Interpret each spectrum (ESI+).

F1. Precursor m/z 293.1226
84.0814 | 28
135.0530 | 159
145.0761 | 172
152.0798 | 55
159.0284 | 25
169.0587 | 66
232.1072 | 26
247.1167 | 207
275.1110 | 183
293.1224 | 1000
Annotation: Losses from the precursor: CH2O2 to 247.1167. By mass alone: 145.0761 C9H9N2+, 84.0814 C5H10N+. RT 0.6 min.

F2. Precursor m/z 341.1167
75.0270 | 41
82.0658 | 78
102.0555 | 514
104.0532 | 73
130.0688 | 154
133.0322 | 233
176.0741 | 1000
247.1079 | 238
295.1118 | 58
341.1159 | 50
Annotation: Tentative composition C15H21N2O5S+. (p = 0.60). RT 3.4 min.
Peaks: 341.1159 = C15H21N2O5S+ precursor; 295.1118 = C14H19N2O3S+ loss of CH2O2; 247.1079 = C13H15N2O3+ loss of C2H6O2S; 176.0741 = C7H14NO2S+; 133.0322 = C5H9O2S+; 130.0688 = C6H12NS+; 104.0532 = C4H10NS+; 102.0555 = C4H8NO2+; 82.0658 = C5H8N+; 75.0270 = C3H7S+

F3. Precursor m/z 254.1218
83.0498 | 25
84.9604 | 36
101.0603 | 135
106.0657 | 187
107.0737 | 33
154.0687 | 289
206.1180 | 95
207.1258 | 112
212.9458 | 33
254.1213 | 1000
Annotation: Losses from the precursor: CH4S to 206.1180. Tentative formulas, best first: C13H20NO2S+ (67% of fragment height). Top candidate: [M+H]+ of C13H19NO2S. Assuming C13H20NO2S+: fragments: 206.1180 C12H16NO2+, 154.0687 C8H12NS+, 106.0657 C7H8N+, 101.0603 C5H9O2+, 83.0498 C5H7O+. RT 3.0 min.

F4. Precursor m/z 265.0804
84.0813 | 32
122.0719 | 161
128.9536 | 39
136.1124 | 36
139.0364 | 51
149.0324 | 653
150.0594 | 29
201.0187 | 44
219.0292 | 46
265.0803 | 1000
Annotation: [M+Na]+ of C10H14N2O5, probably Thymidine, Cc1cn(C2CC(O)C(CO)O2)c(=O)[nH]c1=O. Class: Pyrimidine nucleosides. (p = 0.76). RT 0.9 min.
Peaks: 265.0803 = C10H14N2NaO5+ precursor; 149.0324 = C5H6N2NaO2+; 84.0813 = C5H10N+
Candidates for C10H14N2O5 [M+Na]+, with the chance of each: 0.76 Thymidine, Cc1cn(C2CC(O)C(CO)O2)c(=O)[nH]c1=O; 0.24 other

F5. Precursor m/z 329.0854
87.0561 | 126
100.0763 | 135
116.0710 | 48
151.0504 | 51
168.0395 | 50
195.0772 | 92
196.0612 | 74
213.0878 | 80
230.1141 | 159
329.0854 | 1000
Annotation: By mass alone: 116.0710 C5H10NO2+, 100.0763 C5H10NO+, 87.0561 C3H7N2O+. RT 0.7 min.

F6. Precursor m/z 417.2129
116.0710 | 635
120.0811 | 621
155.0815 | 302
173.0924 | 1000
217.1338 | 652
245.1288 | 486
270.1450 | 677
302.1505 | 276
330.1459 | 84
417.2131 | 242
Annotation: Likely NC(Cc1ccccc1)C(=O)N1CCCC1C(=O)NCC(=O)N1CCCC1C(=O)O or a close isomer (C21H28N4O5, [M+H]+). Class: Polypeptides. (p = 0.75). RT 3.6 min.
Peaks: 417.2131 = C21H29N4O5+ precursor; 330.1459 = C17H20N3O4+ loss of C4H9NO; 302.1505 = C16H20N3O3+; 270.1450 = C12H20N3O4+; 245.1288 = C14H17N2O2+; 217.1338 = C13H17N2O+; 173.0924 = C7H13N2O3+; 155.0815 = C7H11N2O2+; 120.0811 = C8H10N+; 116.0710 = C5H10NO2+
Candidates for C21H28N4O5 [M+H]+, with the chance of each: 0.75 NC(Cc1ccccc1)C(=O)N1CCCC1C(=O)NCC(=O)N1CCCC1C(=O)O; 0.25 other

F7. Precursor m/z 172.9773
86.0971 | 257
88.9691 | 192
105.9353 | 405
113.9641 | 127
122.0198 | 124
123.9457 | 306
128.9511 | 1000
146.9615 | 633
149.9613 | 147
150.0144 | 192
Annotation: Reads as inorganic or metal-containing ion. (p = 0.80). RT 0.6 min.

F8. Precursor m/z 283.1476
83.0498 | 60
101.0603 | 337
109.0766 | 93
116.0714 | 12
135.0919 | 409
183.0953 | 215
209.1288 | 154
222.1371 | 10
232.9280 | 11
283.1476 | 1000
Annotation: Tentative formulas, best first: C14H23N2O2S+ (94% of fragment height). Top candidate: [M+H]+ of C14H22N2O2S. Assuming C14H23N2O2S+: assigned ions: 209.1288 C11H17N2O2+, 183.0953 C9H15N2S+, 135.0919 C8H11N2+, 109.0766 C6H9N2+, 101.0603 C5H9O2+, 83.0498 C5H7O+. RT 3.5 min.

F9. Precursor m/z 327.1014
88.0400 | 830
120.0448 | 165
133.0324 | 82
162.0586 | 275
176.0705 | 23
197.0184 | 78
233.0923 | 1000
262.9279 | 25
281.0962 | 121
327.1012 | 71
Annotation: Likely formula C14H18N2O5S ([M+H]+, ion C14H19N2O5S+). Class: Carboxylic acids and derivatives. (p = 0.84). RT 3.0 min.
Peaks: 327.1012 = C14H19N2O5S+ precursor; 281.0962 = C13H17N2O3S+ loss of CH2O2; 233.0923 = C12H13N2O3+ loss of C2H6O2S; 162.0586 = C6H12NO2S+; 133.0324 = C5H9O2S+; 120.0448 = C7H6NO+; 88.0400 = C3H6NO2+

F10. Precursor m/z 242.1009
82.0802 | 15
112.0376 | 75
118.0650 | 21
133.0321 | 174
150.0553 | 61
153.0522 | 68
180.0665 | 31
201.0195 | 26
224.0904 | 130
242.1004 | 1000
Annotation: Tentative composition C9H17NNaO5+. (p = 0.88). RT 1.0 min.
Peaks: 242.1004 = C9H17NNaO5+ precursor; 224.0904 = C9H15NNaO4+ loss of H2O; 153.0522 = C6H10NaO3+ loss of C3H7NO2; 150.0553 = C8H8NO2+ loss of CH9NaO3; 118.0650 = C8H8N+; 112.0376 = C3H7NNaO2+

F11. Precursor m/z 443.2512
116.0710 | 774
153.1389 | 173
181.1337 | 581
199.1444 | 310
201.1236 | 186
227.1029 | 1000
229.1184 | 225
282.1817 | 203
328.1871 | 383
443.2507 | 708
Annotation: Likely formula C20H34N4O7 ([M+H]+, ion C20H35N4O7+). (p = 0.82). RT 2.9 min.
Peaks: 443.2507 = C20H35N4O7+ precursor; 328.1871 = C15H26N3O5+; 282.1817 = C14H24N3O3+; 229.1184 = C10H17N2O4+; 227.1029 = C10H15N2O4+; 201.1236 = C9H17N2O3+; 199.1444 = C10H19N2O2+; 181.1337 = C10H17N2O+; 153.1389 = C9H17N2+; 116.0710 = C5H10NO2+

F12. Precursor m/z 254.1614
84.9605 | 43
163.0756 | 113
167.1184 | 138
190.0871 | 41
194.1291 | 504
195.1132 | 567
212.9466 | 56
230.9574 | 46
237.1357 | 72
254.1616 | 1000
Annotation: Tentatively Verpacamide A, NC(N)=NCCCC1NC(=O)C2CCCN2C1=O or a related isomer (C11H19N5O2, [M+H]+). Class: Carboxylic acids and derivatives. (p = 0.55). RT 0.7 min.
Peaks: 254.1616 = C11H20N5O2+ precursor; 237.1357 = C11H17N4O2+ loss of NH3; 195.1132 = C10H15N2O2+ loss of CH5N3; 194.1291 = C10H16N3O+ loss of CH4N2O; 167.1184 = C9H15N2O+ loss of C2H5N3O
Candidates for C11H19N5O2 [M+H]+, with the chance of each: 0.55 Verpacamide A, NC(N)=NCCCC1NC(=O)C2CCCN2C1=O; 0.45 other

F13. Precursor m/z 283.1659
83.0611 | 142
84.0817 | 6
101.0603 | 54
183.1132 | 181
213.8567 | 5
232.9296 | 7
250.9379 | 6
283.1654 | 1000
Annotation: Tentative composition C14H23N2O4+. (p = 0.62). RT 2.7 min.
Peaks: 283.1654 = C14H23N2O4+ precursor; 183.1132 = C9H15N2O2+; 101.0603 = C5H9O2+; 83.0611 = C4H7N2+
Candidates for C14H23N2O4 [M]+, with the chance of each: 0.16 Cc1n(CCCCC(=O)O)cc[n+]1CCCCC(=O)O (in silico); 0.84 other

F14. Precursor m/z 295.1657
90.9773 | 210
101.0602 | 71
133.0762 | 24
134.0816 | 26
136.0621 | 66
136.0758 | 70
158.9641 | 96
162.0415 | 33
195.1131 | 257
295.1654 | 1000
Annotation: Tentative composition C15H23N2O4+. This spectrum alone may not be enough to confirm it. RT 3.2 min.

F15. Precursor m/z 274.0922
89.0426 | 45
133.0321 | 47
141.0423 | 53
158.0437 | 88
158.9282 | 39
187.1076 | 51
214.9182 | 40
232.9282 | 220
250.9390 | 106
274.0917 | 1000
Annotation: Reads as inorganic or metal-containing ion. (p = 0.80). RT 0.7 min.

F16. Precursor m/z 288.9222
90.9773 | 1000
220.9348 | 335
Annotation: Reads as inorganic or metal-containing ion. (p = 0.80). RT 0.7 min.

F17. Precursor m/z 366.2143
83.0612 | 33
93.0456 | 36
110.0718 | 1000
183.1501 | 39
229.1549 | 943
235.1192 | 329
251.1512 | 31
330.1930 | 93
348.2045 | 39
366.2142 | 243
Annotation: Tentatively CCC(C)C(NC(=O)C1CCCN1C(=O)C(N)Cc1cnc[nH]1)C(=O)O or a related isomer (C17H27N5O4, [M+H]+). (p = 0.52). RT 2.7 min.
Peaks: 366.2142 = C17H28N5O4+ precursor; 330.1930 = C17H24N5O2+ loss of 2 H2O; 235.1192 = C11H15N4O2+; 229.1549 = C11H21N2O3+; 110.0718 = C5H8N3+
Candidates for C17H27N5O4 [M+H]+, with the chance of each: 0.29 CC(C)CC(NC(=O)C1CCCN1C(=O)C(N)Cc1cnc[nH]1)C(=O)O; 0.21 CCC(C)C(NC(=O)C1CCCN1C(=O)C(N)Cc1cnc[nH]1)C(=O)O; 0.50 other

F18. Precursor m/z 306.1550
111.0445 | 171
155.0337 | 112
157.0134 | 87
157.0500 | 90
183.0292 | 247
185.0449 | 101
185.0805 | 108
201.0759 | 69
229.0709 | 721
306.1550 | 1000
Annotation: Tentative composition C13H24NO7+. (p = 0.81). RT 0.8 min.
Peaks: 306.1550 = C13H24NO7+ precursor; 229.0709 = C10H13O6+ loss of C3H11NO; 201.0759 = C9H13O5+; 185.0805 = C9H13O4+; 157.0500 = C7H9O4+; 157.0134 = C6H5O5+; 155.0337 = C7H7O4+; 111.0445 = C6H7O2+

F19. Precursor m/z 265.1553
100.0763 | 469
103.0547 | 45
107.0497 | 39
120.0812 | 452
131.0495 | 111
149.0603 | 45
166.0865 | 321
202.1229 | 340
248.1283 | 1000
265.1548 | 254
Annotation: [M+H]+ of C14H20N2O3; best candidate, uncertain: 2-(5-aminopentanoylamino)-3-phenylpropanoic acid, NCCCCC(=O)NC(Cc1ccccc1)C(=O)O. Class: Carboxylic acids and derivatives. (p = 0.60). RT 3.1 min.
Peaks: 265.1548 = C14H21N2O3+ precursor; 248.1283 = C14H18NO3+ loss of NH3; 202.1229 = C13H16NO+ loss of CH5NO2; 166.0865 = C9H12NO2+ loss of C5H9NO; 149.0603 = C9H9O2+; 131.0495 = C9H7O+; 120.0812 = C8H10N+; 103.0547 = C8H7+; 100.0763 = C5H10NO+
Candidates for C14H20N2O3 [M+H]+, with the chance of each: 0.60 2-(5-aminopentanoylamino)-3-phenylpropanoic acid, NCCCCC(=O)NC(Cc1ccccc1)C(=O)O; 0.40 other

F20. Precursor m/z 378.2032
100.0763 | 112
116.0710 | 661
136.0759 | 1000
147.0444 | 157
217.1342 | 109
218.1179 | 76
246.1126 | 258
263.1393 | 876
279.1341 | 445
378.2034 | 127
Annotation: Tentatively Val-Tyr-Pro, CC(C)C(N)C(=O)NC(Cc1ccc(O)cc1)C(=O)N1CCCC1C(=O)O or a related isomer (C19H27N3O5, [M+H]+). Class: Carboxylic acids and derivatives. (p = 0.52). RT 3.1 min.
Peaks: 378.2034 = C19H28N3O5+ precursor; 279.1341 = C14H19N2O4+ loss of C5H9NO; 263.1393 = C14H19N2O3+; 246.1126 = C14H16NO3+; 218.1179 = C13H16NO2+; 217.1342 = C13H17N2O+; 147.0444 = C9H7O2+; 136.0759 = C8H10NO+; 116.0710 = C5H10NO2+; 100.0763 = C5H10NO+
Candidates for C19H27N3O5 [M+H]+, with the chance of each: 0.13 Val-Tyr-Pro, CC(C)C(N)C(=O)NC(Cc1ccc(O)cc1)C(=O)N1CCCC1C(=O)O; 0.11 NCCCCC(=O)NC(Cc1ccc(O)cc1)C(=O)N1CCCC1C(=O)O (in silico); 0.07 Tyr-Val-Pro, CC(C)C(NC(=O)C(N)Cc1ccc(O)cc1)C(=O)N1CCCC1C(=O)O; 0.69 other

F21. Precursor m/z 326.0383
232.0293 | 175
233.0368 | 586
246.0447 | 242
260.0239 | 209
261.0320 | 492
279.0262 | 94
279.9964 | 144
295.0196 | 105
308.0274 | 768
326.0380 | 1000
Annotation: [M+H]+ of C11H11N5O3S2, probably Urothion, CSc1c(C(O)CO)sc2nc3nc(N)[nH]c(=O)c3nc12. (p = 0.76). RT 2.9 min.
Peaks: 326.0380 = C11H12N5O3S2+ precursor; 308.0274 = C11H10N5O2S2+ loss of H2O; 295.0196 = C10H9N5O2S2+•; 279.9964 = C9H6N5O2S2+ loss of C2H6O; 279.0262 = C10H9N5OS2+•; 261.0320 = C10H7N5O2S+•; 260.0239 = C10H6N5O2S+ loss of CH6OS; 246.0447 = C10H8N5OS+ loss of CH4O2S; 233.0368 = C9H7N5OS+•; 232.0293 = C9H6N5OS+ loss of C2H6O2S
Candidates for C11H11N5O3S2 [M+H]+, with the chance of each: 0.76 Urothion, CSc1c(C(O)CO)sc2nc3nc(N)[nH]c(=O)c3nc12; 0.24 other

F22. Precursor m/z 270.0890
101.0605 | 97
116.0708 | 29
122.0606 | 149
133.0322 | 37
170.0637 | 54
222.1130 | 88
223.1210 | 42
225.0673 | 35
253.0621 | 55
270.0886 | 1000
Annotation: Losses from the precursor: NH3 to 253.0621, CH3NO to 225.0673. By mass alone: 122.0606 C7H8NO+, 116.0708 C5H10NO2+, 101.0605 C5H9O2+. Tentative formulas, best first: C12H17NO4P+ (55% of fragment height). RT 0.8 min.

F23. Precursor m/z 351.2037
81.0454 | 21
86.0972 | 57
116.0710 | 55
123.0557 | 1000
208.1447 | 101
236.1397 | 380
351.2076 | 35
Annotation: Likely formula C17H26N4O4 ([M+H]+, ion C17H27N4O4+). Class: Carboxylic acids and derivatives. (p = 0.79). RT 3.7 min.
Peaks: 351.2076 = C17H27N4O4+ precursor; 236.1397 = C12H18N3O2+; 208.1447 = C11H18N3O+; 123.0557 = C6H7N2O+; 116.0710 = C5H10NO2+; 86.0972 = C5H12N+

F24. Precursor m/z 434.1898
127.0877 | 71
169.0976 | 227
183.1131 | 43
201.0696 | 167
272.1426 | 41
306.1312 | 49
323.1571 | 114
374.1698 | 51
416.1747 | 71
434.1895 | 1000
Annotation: Losses from the precursor: C2H4O2 to 374.1698. By mass alone: 169.0976 C8H13N2O2+. RT 0.8 min.

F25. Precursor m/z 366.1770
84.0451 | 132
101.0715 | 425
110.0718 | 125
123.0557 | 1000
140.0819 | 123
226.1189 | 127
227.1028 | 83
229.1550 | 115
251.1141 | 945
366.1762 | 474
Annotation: Tentative composition C16H24N5O5+. (p = 0.61). RT 0.9 min.
Peaks: 366.1762 = C16H24N5O5+ precursor; 251.1141 = C11H15N4O3+; 229.1550 = C11H21N2O3+; 227.1028 = C10H15N2O4+; 226.1189 = C10H16N3O3+; 140.0819 = C6H10N3O+; 123.0557 = C6H7N2O+; 110.0718 = C5H8N3+; 101.0715 = C4H9N2O+; 84.0451 = C4H6NO+
Candidates for C16H23N5O5 [M+H]+, with the chance of each: 0.19 NC(=O)CCC(NC(=O)CCc1cnc[nH]1)C(=O)N1CCCC1C(=O)O (in silico); 0.81 other

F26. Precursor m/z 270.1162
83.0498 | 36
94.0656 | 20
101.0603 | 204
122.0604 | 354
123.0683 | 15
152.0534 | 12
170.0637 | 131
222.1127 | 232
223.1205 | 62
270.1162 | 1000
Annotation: Losses from the precursor: CH4S to 222.1127. Tentative formulas, best first: C13H20NO3S+ (95% of fragment height). Top candidate: [M+H]+ of C13H19NO3S. Assuming C13H20NO3S+: peaks explained: 222.1127 C12H16NO3+, 170.0637 C8H12NOS+, 122.0604 C7H8NO+, 101.0603 C5H9O2+, 94.0656 C6H8N+, 83.0498 C5H7O+. RT 2.1 min.

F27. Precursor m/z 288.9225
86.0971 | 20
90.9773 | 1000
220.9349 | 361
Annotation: Reads as inorganic or metal-containing ion. (p = 0.65). RT 3.7 min.

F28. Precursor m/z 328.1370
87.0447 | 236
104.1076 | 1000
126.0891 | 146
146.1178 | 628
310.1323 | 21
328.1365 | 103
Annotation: Tentative composition C13H23NNaO7+. This ion alone may not settle the call. (p = 0.79). RT 0.9 min.
Peaks: 328.1365 = C13H23NNaO7+ precursor; 146.1178 = C7H16NO2+; 126.0891 = C5H13NNaO+; 104.1076 = C5H14NO+; 87.0447 = C4H7O2+

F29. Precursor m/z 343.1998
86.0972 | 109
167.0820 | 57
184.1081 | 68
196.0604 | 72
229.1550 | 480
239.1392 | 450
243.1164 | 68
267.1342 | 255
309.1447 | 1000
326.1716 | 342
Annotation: Tentative composition C15H27N4O5+. (p = 0.77). RT 3.5 min.
Peaks: 326.1716 = C15H24N3O5+ loss of NH3; 267.1342 = C13H19N2O4+ loss of C2H8N2O; 239.1392 = C12H19N2O3+; 229.1550 = C11H21N2O3+; 196.0604 = C9H10NO4+; 184.1081 = C8H14N3O2+; 167.0820 = C8H11N2O2+; 86.0972 = C5H12N+

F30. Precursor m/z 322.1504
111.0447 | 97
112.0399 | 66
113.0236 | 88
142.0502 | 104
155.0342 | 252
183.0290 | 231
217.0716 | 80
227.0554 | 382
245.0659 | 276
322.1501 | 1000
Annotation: Tentative composition C13H24NO8+. (p = 0.75). RT 0.5 min.
Peaks: 322.1501 = C13H24NO8+ precursor; 245.0659 = C10H13O7+ loss of C3H11NO; 227.0554 = C10H11O6+ loss of C3H13NO2; 217.0716 = C9H13O6+; 155.0342 = C7H7O4+; 142.0502 = C6H8NO3+; 113.0236 = C5H5O3+; 112.0399 = C5H6NO2+; 111.0447 = C6H7O2+

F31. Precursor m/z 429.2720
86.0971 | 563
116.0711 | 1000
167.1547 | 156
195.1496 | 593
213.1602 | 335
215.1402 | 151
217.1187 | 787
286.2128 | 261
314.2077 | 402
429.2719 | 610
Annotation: Likely formula C20H36N4O6 ([M+H]+, ion C20H37N4O6+). (p = 0.85). RT 3.4 min.
Peaks: 429.2719 = C20H37N4O6+ precursor; 314.2077 = C15H28N3O4+; 286.2128 = C14H28N3O3+; 217.1187 = C9H17N2O4+; 215.1402 = C10H19N2O3+; 213.1602 = C11H21N2O2+; 195.1496 = C11H19N2O+; 167.1547 = C10H19N2+; 116.0711 = C5H10NO2+; 86.0971 = C5H12N+

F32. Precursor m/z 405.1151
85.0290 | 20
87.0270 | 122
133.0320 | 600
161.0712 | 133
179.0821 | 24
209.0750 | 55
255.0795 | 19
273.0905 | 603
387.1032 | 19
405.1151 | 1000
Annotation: Tentative formulas, best first: C19H22ClN4O2S+ (86% of fragment height); C16H25N2O6S2+ (83% of fragment height); C18H22N4O3PS+ (89% of fragment height). RT 3.6 min.

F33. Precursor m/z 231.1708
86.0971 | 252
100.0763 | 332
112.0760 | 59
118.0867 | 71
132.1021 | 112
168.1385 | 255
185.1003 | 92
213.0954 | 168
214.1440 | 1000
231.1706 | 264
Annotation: Tentatively 2-(5-aminopentanoylamino)-4-methylpentanoic acid, CC(C)CC(NC(=O)CCCCN)C(=O)O or a related isomer (C11H22N2O3, [M+H]+). Class: Carboxylic acids and derivatives. (p = 0.64). RT 2.8 min.
Peaks: 231.1706 = C11H23N2O3+ precursor; 214.1440 = C11H20NO3+ loss of NH3; 168.1385 = C10H18NO+ loss of CH5NO2; 132.1021 = C6H14NO2+ loss of C5H9NO; 118.0867 = C5H12NO2+; 112.0760 = C6H10NO+; 100.0763 = C5H10NO+; 86.0971 = C5H12N+
Candidates for C11H22N2O3 [M+H]+, with the chance of each: 0.64 2-(5-aminopentanoylamino)-4-methylpentanoic acid, CC(C)CC(NC(=O)CCCCN)C(=O)O; 0.36 other

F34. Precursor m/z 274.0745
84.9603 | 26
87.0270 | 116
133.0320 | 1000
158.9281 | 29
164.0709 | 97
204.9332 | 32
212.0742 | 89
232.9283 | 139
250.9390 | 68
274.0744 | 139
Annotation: Tentative composition C11H16NO5S+. Class: Carboxylic acids and derivatives. (p = 0.77). RT 2.3 min.
Peaks: 274.0744 = C11H16NO5S+ precursor; 212.0742 = C10H14NO2S+ loss of CH2O3; 164.0709 = C9H10NO2+; 133.0320 = C5H9O2S+; 87.0270 = C4H7S+

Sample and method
Organism: Mus musculus
Acquired on: Q Exactive
Study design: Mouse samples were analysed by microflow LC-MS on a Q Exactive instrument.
Preparation in this study: Microflow LC on a Q Exactive.
Run details: method: microflow LC, Q Exactive
Project: 07192021 samples QE data
MassIVE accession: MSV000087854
